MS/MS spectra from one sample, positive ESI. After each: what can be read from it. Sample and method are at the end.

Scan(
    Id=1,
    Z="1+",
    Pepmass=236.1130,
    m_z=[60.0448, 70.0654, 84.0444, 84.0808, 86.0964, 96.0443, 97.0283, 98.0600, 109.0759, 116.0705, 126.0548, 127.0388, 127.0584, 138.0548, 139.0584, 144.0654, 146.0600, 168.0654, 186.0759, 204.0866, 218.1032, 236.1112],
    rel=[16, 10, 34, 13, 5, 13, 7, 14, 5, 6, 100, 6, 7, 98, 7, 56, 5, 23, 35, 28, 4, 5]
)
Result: Likely Methyl 2-acetamido-2-deoxy-glucopyranoside, COC1OC(CO)C(O)C(O)C1NC(C)=O or a close isomer (C9H17NO6, [M+H]+). Likely class: Organooxygen compounds. Eluted at 0.4 min.
Chance of each structure for C9H17NO6 [M+H]+: Methyl 2-acetamido-2-deoxy-glucopyranoside, COC1OC(CO)C(O)C(O)C1NC(C)=O, p=0.29; COC1OC(CO)C(O)C(NC(C)=O)C1O, p=0.04; COC1OC(C(O)CO)C(O)C1NC(C)=O, p=0.03; not listed, p=0.64
Peaks: 236.1112: C9H18NO6+ (precursor); 218.1032: C9H16NO5+ (loss of H2O); 204.0866: C8H14NO5+ (loss of CH4O); 186.0759: C8H12NO4+ (loss of CH6O2); 168.0654: C8H10NO3+ (loss of CH8O3); 146.0600: C9H8NO+ (loss of H10O5); 144.0654: C6H10NO3+ (loss of C3H8O3); 138.0548: C7H8NO2+ (loss of C2H10O4); 127.0388: C6H7O3+; 126.0548: C6H8NO2+; 116.0705: C5H10NO2+; 98.0600: C5H8NO+; 97.0283: C5H5O2+; 96.0443: C5H6NO+; 86.0964: C5H12N+; 84.0808: C5H10N+; 84.0444: C4H6NO+; 70.0654: C4H8N+; 60.0448: C2H6NO+

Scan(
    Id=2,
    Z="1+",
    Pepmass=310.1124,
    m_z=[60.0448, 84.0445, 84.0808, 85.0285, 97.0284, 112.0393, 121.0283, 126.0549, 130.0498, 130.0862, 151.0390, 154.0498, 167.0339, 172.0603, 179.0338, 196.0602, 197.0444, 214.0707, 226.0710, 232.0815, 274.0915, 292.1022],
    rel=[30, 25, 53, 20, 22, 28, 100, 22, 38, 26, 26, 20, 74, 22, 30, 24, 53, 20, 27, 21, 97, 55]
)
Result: Tentatively N-acetylneuraminate, CC(=O)NC1C(O)CC(O)(C(=O)O)OC1C(O)C(O)CO (C11H19NO9, [M+H]+). Eluted at 0.3 min.
Chance of each structure for C11H19NO9 [M+H]+: N-acetylneuraminate, CC(=O)NC1C(O)CC(O)(C(=O)O)OC1C(O)C(O)CO, p=0.62; Aceneuramic acid, CC(=O)NC(C(O)CC(=O)C(=O)O)C(O)C(O)C(O)CO, p=0.08; CC(=O)NC(C(O)C(O)CO)C1OC(O)(C(=O)O)CC1O, p=0.04; CC(=O)NC1C(O)CC2(OC1C(O)C(O)CO)OC2(O)O, p=0.03; not listed, p=0.23
Peaks: 292.1022: C11H18NO8+ (loss of H2O); 274.0915: C11H16NO7+ (loss of 2 H2O); 232.0815: C9H14NO6+ (loss of C2H6O3); 226.0710: C10H12NO5+ (loss of CH8O4); 214.0707: C9H12NO5+ (loss of C2H8O4); 197.0444: C9H9O5+; 196.0602: C9H10NO4+; 179.0338: C9H7O4+; 172.0603: C7H10NO4+; 167.0339: C8H7O4+; 154.0498: C7H8NO3+; 151.0390: C8H7O3+; 130.0498: C5H8NO3+; 126.0549: C6H8NO2+; 121.0283: C7H5O2+; 112.0393: C5H6NO2+; 97.0284: C5H5O2+; 85.0285: C4H5O2+; 84.0808: C5H10N+; 84.0445: C4H6NO+; 60.0448: C2H6NO+

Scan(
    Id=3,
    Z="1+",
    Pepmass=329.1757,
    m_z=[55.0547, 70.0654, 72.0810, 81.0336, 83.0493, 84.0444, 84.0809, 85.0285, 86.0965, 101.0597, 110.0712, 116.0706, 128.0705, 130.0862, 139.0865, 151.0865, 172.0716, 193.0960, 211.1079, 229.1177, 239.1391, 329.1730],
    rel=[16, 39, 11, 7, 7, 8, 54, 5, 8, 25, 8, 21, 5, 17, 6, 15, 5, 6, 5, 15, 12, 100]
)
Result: Low-mass fragments fit 116.0706 C5H10NO2+, 86.0965 C5H12N+, 85.0285 C4H5O2+, 84.0809 C5H10N+, 84.0444 C4H6NO+, 83.0493 C5H7O+, 72.0810 C4H10N+, 70.0654 C4H8N+, 55.0547 C4H7+. No confident formula. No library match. Eluted at 0.4 min.

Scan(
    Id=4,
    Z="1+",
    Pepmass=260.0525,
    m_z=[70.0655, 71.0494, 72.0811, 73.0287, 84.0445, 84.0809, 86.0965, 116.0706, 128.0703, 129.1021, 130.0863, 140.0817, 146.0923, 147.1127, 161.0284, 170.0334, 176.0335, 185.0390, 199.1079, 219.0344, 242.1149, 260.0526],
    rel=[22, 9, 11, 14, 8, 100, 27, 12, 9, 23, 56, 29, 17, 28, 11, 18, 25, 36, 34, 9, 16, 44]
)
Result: C8H15KNO6+; most likely C8H15NO6 as [M+K]+. No structure assigned. Another ion of the same compound would help confirm this. Eluted at 0.3 min.
Peaks: 260.0526: C8H15KNO6+ (precursor); 128.0703: C6H10NO2+; 116.0706: C5H10NO2+; 86.0965: C5H12N+; 84.0809: C5H10N+; 84.0445: C4H6NO+; 73.0287: C3H5O2+; 72.0811: C4H10N+; 71.0494: C4H7O+; 70.0655: C4H8N+

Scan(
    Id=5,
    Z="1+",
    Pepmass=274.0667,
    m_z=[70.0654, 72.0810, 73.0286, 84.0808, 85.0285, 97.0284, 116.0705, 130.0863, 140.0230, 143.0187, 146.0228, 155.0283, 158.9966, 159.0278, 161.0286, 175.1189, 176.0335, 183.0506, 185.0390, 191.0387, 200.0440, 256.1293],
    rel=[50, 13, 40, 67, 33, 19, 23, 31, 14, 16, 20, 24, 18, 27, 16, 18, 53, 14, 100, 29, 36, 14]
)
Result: Low-mass fragments fit 116.0705 C5H10NO2+, 85.0285 C4H5O2+, 84.0808 C5H10N+, 73.0286 C3H5O2+, 72.0810 C4H10N+, 70.0654 C4H8N+. Candidate ion formulas, none certain: C12H11F3NO3+ 0.09. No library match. Eluted at 0.3 min.

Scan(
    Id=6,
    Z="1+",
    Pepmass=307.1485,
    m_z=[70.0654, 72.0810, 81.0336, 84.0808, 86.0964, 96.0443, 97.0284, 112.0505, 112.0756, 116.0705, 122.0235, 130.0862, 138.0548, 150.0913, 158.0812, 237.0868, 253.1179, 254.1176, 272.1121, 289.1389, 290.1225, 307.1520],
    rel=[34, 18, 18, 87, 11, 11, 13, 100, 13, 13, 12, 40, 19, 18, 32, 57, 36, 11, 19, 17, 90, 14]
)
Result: C12H23N2O7+; most likely C12H22N2O7 as [M+H]+. No structure assigned. Likely class: Carboxylic acids and derivatives. Eluted at 0.4 min.
Peaks: 307.1520: C12H23N2O7+ (precursor); 290.1225: C12H20NO7+ (loss of NH3); 289.1389: C12H21N2O6+ (loss of H2O); 272.1121: C12H18NO6+ (loss of H2O + NH3); 253.1179: C12H17N2O4+ (loss of 3 H2O); 237.0868: C11H13N2O4+ (loss of CH10O3); 158.0812: C7H12NO3+; 150.0913: C9H12NO+; 138.0548: C7H8NO2+; 122.0235: C6H4NO2+; 116.0705: C5H10NO2+; 112.0756: C6H10NO+; 97.0284: C5H5O2+; 96.0443: C5H6NO+; 86.0964: C5H12N+; 84.0808: C5H10N+; 81.0336: C5H5O+; 72.0810: C4H10N+; 70.0654: C4H8N+

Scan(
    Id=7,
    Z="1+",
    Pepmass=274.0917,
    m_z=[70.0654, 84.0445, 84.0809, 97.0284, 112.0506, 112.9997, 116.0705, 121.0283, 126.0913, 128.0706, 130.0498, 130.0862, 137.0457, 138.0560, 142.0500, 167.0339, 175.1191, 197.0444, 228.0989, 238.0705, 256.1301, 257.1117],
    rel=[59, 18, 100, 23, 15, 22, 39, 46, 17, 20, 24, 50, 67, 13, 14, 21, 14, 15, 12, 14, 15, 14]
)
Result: Ion formula probably C11H16NO7+. Eluted at 0.3 min.
Peaks: 238.0705: C11H12NO5+ (loss of 2 H2O); 197.0444: C9H9O5+ (loss of C2H7NO2); 167.0339: C8H7O4+; 142.0500: C6H8NO3+; 130.0498: C5H8NO3+; 128.0706: C6H10NO2+; 126.0913: C7H12NO+; 121.0283: C7H5O2+; 116.0705: C5H10NO2+; 97.0284: C5H5O2+; 84.0809: C5H10N+; 84.0445: C4H6NO+; 70.0654: C4H8N+

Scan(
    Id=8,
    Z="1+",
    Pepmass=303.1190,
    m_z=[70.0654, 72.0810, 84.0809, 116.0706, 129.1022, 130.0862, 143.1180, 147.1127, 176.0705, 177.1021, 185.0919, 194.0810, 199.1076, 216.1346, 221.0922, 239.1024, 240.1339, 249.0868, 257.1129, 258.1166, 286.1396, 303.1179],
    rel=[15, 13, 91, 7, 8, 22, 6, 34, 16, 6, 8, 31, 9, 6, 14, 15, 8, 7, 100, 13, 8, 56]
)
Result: C12H19N2O7+; most likely C12H18N2O7 as [M+H]+. No structure assigned. Likely class: Carboxylic acids and derivatives. Eluted at 0.3 min.
Peaks: 303.1179: C12H19N2O7+ (precursor); 257.1129: C11H17N2O5+ (loss of CH2O2); 249.0868: C12H13N2O4+ (loss of 3 H2O); 239.1024: C11H15N2O4+ (loss of CH2O2 + H2O); 221.0922: C11H13N2O3+ (loss of CH6O4); 199.1076: C9H15N2O3+; 194.0810: C10H12NO3+; 185.0919: C8H13N2O3+; 177.1021: C10H13N2O+; 176.0705: C10H10NO2+; 147.1127: C6H15N2O2+; 143.1180: C7H15N2O+; 129.1022: C6H13N2O+; 116.0706: C5H10NO2+; 84.0809: C5H10N+; 72.0810: C4H10N+; 70.0654: C4H8N+

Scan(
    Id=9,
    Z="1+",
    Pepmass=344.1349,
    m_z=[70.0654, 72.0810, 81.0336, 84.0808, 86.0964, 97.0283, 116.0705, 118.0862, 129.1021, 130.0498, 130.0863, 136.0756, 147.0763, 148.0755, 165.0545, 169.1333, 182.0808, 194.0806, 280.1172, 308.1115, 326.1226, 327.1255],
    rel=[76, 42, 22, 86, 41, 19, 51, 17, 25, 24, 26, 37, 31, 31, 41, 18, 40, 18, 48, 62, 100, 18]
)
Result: Likely N-Fructosyl tyrosine, O=C(O)C(Cc1ccc(O)cc1)NCC1(O)OC(CO)C(O)C1O or a close isomer (C15H21NO8, [M+H]+). Eluted at 0.4 min.
Chance of each structure for C15H21NO8 [M+H]+: N-Fructosyl tyrosine, O=C(O)C(Cc1ccc(O)cc1)NCC1(O)OC(CO)C(O)C1O, p=0.26; N-(1-deoxy-fructopyranos-1-yl)-tyrosine betaine, O=C(O)C(Cc1ccc(O)cc1)NCC1(O)OCC(O)C(O)C1O, p=0.15; O=C(O)C(Cc1ccc(O)cc1)NCC(=O)C(O)C(O)C(O)CO, p=0.03; not listed, p=0.56
Peaks: 326.1226: C15H20NO7+ (loss of H2O); 308.1115: C15H18NO6+ (loss of 2 H2O); 280.1172: C14H18NO5+ (loss of CH2O2 + H2O); 194.0806: C10H12NO3+; 182.0808: C9H12NO3+; 165.0545: C9H9O3+; 148.0755: C9H10NO+; 136.0756: C8H10NO+; 130.0498: C5H8NO3+; 118.0862: C5H12NO2+; 116.0705: C5H10NO2+; 97.0283: C5H5O2+; 86.0964: C5H12N+; 84.0808: C5H10N+; 81.0336: C5H5O+; 72.0810: C4H10N+; 70.0654: C4H8N+

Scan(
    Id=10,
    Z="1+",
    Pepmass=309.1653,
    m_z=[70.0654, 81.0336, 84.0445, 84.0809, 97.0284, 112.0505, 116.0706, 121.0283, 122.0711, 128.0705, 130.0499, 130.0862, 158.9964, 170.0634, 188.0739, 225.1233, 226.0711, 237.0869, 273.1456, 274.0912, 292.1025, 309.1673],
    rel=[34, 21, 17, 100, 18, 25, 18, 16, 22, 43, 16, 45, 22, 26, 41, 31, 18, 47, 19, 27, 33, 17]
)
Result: C12H25N2O7+; most likely C12H24N2O7 as [M+H]+. No structure assigned. Eluted at 0.3 min.
Chance of each structure for C12H24N2O7 [M+H]+: fructosyl-lysine, NC(CCCCNCC(=O)C(O)C(O)C(O)CO)C(=O)O, p=0.19; NCCCCC(NCC(=O)C(O)C(O)C(O)CO)C(=O)O, p=0.04; NCCCCC(NCC1(O)OC(CO)C(O)C1O)C(=O)O, p=0.03; not listed, p=0.74
Peaks: 309.1673: C12H25N2O7+ (precursor); 273.1456: C12H21N2O5+ (loss of 2 H2O); 225.1233: C11H17N2O3+ (loss of CH8O4); 130.0499: C5H8NO3+; 128.0705: C6H10NO2+; 121.0283: C7H5O2+; 116.0706: C5H10NO2+; 97.0284: C5H5O2+; 84.0809: C5H10N+; 84.0445: C4H6NO+; 81.0336: C5H5O+; 70.0654: C4H8N+

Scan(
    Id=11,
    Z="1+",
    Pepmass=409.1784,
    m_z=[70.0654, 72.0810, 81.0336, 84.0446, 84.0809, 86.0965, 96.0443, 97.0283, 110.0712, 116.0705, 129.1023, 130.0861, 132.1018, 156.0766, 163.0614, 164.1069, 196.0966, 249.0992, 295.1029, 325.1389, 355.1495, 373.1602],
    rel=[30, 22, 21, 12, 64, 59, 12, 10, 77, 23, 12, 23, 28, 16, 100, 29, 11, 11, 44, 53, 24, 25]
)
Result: Low-mass fragments fit 116.0705 C5H10NO2+, 86.0965 C5H12N+, 84.0809 C5H10N+, 84.0446 C4H6NO+, 72.0810 C4H10N+, 70.0654 C4H8N+. No confident formula. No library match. Eluted at 0.4 min.

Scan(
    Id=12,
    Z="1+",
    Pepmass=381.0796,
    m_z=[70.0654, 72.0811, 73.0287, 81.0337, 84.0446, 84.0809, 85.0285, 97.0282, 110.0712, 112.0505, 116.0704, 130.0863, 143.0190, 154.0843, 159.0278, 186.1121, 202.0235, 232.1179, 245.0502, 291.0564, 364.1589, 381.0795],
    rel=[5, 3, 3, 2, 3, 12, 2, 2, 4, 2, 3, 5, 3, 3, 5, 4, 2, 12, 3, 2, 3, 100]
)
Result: Low-mass fragments fit 116.0704 C5H10NO2+, 85.0285 C4H5O2+, 84.0809 C5H10N+, 84.0446 C4H6NO+, 81.0337 C5H5O+, 73.0287 C3H5O2+, 72.0811 C4H10N+, 70.0654 C4H8N+. No confident formula. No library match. Eluted at 0.3 min.

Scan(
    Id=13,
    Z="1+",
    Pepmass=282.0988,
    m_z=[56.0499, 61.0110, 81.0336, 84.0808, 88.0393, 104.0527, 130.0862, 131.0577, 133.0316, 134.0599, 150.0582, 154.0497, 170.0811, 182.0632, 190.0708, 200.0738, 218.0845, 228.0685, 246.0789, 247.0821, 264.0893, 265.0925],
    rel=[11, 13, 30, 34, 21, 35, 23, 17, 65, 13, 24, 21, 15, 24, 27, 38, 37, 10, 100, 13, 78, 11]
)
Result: C10H20NO6S+; most likely C10H19NO6S as [M+H]+. No structure assigned. Eluted at 0.3 min.
Chance of each structure for C10H19NO6S [M+H]+: CSCCC(NCC(=O)C(O)C(O)CO)C(=O)O, p=0.12; not listed, p=0.88
Peaks: 264.0893: C10H18NO5S+ (loss of H2O); 246.0789: C10H16NO4S+ (loss of 2 H2O); 228.0685: C10H14NO3S+ (loss of 3 H2O); 218.0845: C9H16NO3S+ (loss of CH2O2 + H2O); 200.0738: C9H14NO2S+ (loss of CH6O4); 190.0708: C7H12NO5+ (loss of C3H8OS); 182.0632: C9H12NOS+; 170.0811: C8H12NO3+; 154.0497: C7H8NO3+; 150.0582: C5H12NO2S+; 134.0599: C8H8NO+; 133.0316: C5H9O2S+; 104.0527: C4H10NS+; 88.0393: C3H6NO2+; 84.0808: C5H10N+; 81.0336: C5H5O+; 61.0110: C2H5S+; 56.0499: C3H6N+

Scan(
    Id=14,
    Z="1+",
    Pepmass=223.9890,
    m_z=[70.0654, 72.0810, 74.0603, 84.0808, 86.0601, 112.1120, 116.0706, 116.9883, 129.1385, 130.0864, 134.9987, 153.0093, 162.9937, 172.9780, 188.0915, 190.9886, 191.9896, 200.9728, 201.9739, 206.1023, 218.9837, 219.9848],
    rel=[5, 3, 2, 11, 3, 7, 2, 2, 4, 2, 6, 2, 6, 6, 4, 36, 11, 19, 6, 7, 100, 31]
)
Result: Likely metal adduct ion. Eluted at 0.2 min.

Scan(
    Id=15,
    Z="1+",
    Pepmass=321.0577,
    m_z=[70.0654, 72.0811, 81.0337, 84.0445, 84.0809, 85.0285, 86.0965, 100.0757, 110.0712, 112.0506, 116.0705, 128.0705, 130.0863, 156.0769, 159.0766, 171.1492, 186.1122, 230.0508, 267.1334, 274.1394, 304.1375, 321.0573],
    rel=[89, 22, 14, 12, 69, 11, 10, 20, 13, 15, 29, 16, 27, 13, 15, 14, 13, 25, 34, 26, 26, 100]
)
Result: Low-mass fragments fit 116.0705 C5H10NO2+, 86.0965 C5H12N+, 85.0285 C4H5O2+, 84.0809 C5H10N+, 84.0445 C4H6NO+, 81.0337 C5H5O+, 72.0811 C4H10N+, 70.0654 C4H8N+. No confident formula. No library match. Eluted at 0.3 min.

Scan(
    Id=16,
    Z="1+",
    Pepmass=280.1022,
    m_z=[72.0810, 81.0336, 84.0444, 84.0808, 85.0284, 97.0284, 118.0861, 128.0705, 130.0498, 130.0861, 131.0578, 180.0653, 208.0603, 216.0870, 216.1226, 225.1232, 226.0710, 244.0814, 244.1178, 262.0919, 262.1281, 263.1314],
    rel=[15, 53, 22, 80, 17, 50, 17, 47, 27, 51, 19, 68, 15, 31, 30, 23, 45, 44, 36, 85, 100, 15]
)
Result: Ion formula probably C10H18NO8+. Another ion of the same compound would help confirm this. Eluted at 0.3 min.
Peaks: 262.0919: C10H16NO7+ (loss of H2O); 244.0814: C10H14NO6+ (loss of 2 H2O); 226.0710: C10H12NO5+ (loss of 3 H2O); 216.0870: C9H14NO5+ (loss of CH2O2 + H2O); 208.0603: C10H10NO4+ (loss of H8O4); 180.0653: C9H10NO3+; 130.0498: C5H8NO3+; 128.0705: C6H10NO2+; 118.0861: C5H12NO2+; 97.0284: C5H5O2+; 85.0284: C4H5O2+; 84.0808: C5H10N+; 84.0444: C4H6NO+; 81.0336: C5H5O+; 72.0810: C4H10N+

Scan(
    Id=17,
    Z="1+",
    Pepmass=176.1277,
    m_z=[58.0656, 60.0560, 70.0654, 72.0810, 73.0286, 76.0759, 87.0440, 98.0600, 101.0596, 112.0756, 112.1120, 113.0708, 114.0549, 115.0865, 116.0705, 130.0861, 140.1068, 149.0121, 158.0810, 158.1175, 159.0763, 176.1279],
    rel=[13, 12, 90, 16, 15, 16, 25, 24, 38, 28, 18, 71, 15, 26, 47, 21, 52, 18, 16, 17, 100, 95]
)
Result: C8H18NO3+; most likely C8H17NO3 as [M+H]+. No structure assigned. Eluted at 0.3 min.
Chance of each structure for C8H17NO3 [M+H]+: 5-(2-hydroxypropylamino)pentanoic acid, CC(O)CNCCCCC(=O)O, p=0.24; 5-(3-hydroxypropylamino)pentanoic acid, O=C(O)CCCCNCCCO, p=0.04; not listed, p=0.72
Peaks: 176.1279: C8H18NO3+ (precursor); 158.1175: C8H16NO2+ (loss of H2O); 140.1068: C8H14NO+ (loss of 2 H2O); 116.0705: C5H10NO2+ (loss of C3H8O); 114.0549: C5H8NO2+ (loss of C3H10O); 112.1120: C7H14N+ (loss of CH2O2 + H2O); 112.0756: C6H10NO+ (loss of C2H8O2); 101.0596: C5H9O2+ (loss of C3H9NO); 98.0600: C5H8NO+ (loss of C3H10O2); 87.0440: C4H7O2+ (loss of C4H11NO); 76.0759: C3H10NO+; 73.0286: C3H5O2+; 72.0810: C4H10N+; 70.0654: C4H8N+; 58.0656: C3H8N+

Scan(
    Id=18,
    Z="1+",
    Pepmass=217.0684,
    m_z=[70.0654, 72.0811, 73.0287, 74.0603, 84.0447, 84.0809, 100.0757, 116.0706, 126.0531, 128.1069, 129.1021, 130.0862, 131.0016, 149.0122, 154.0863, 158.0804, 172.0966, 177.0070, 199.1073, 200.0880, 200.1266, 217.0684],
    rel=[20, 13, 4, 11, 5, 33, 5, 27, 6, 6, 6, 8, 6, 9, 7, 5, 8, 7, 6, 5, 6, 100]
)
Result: Low-mass fragments fit 84.0447 C4H6NO+, 74.0603 C3H8NO+, 73.0287 C3H5O2+, 70.0654 C4H8N+. No confident formula. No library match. Eluted at 0.3 min.

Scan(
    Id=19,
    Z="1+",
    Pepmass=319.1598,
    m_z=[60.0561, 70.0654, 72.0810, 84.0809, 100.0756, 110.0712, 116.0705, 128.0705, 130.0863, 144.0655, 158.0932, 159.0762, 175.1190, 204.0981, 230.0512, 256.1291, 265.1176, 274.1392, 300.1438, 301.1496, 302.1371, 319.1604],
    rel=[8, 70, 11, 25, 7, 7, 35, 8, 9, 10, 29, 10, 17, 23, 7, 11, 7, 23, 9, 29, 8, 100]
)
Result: C12H23N4O6+; most likely C12H22N4O6 as [M+H]+. No structure assigned. Eluted at 0.3 min.
Peaks: 319.1604: C12H23N4O6+ (precursor); 301.1496: C12H21N4O5+ (loss of H2O); 300.1438: C12H20N4O5+•; 274.1392: C11H20N3O5+ (loss of CH3NO); 256.1291: C11H18N3O4+ (loss of CH5NO2); 204.0981: C7H14N3O4+; 175.1190: C6H15N4O2+; 159.0762: C6H11N2O3+; 158.0932: C6H12N3O2+; 144.0655: C6H10NO3+; 128.0705: C6H10NO2+; 116.0705: C5H10NO2+; 110.0712: C5H8N3+; 100.0756: C5H10NO+; 84.0809: C5H10N+; 72.0810: C4H10N+; 70.0654: C4H8N+

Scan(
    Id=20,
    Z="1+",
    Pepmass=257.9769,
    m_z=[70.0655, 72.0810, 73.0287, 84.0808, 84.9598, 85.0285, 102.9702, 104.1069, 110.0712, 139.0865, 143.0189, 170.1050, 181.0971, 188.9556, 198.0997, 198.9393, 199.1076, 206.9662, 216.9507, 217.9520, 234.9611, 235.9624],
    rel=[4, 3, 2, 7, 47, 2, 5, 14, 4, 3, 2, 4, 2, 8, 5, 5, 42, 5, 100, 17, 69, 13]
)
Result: Likely inorganic or metal-containing ion. Eluted at 0.2 min.

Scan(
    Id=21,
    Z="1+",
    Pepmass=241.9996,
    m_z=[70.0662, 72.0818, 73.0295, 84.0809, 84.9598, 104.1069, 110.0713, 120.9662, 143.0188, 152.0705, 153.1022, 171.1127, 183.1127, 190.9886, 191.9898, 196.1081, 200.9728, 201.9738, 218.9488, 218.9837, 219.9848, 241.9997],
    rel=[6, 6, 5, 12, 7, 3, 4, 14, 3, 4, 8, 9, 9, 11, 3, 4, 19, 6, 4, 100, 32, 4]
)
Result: Likely inorganic or metal-containing ion. Eluted at 0.3 min.

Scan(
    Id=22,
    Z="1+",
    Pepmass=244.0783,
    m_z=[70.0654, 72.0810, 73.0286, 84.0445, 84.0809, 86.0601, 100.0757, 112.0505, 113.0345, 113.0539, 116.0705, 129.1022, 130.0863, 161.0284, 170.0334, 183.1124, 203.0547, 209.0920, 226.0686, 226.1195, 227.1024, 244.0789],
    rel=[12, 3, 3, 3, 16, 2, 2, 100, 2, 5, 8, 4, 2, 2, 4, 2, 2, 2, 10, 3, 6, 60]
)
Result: C8H15NNaO6+; most likely C8H15NO6 as [M+Na]+. No structure assigned. Eluted at 0.3 min.

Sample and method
Sample origin: Mus musculus
Instrument: Q Exactive
Method: C18 UHPLC, Q Exactive, positive mode
Material: feces
Strain: C57BL/6N
Project: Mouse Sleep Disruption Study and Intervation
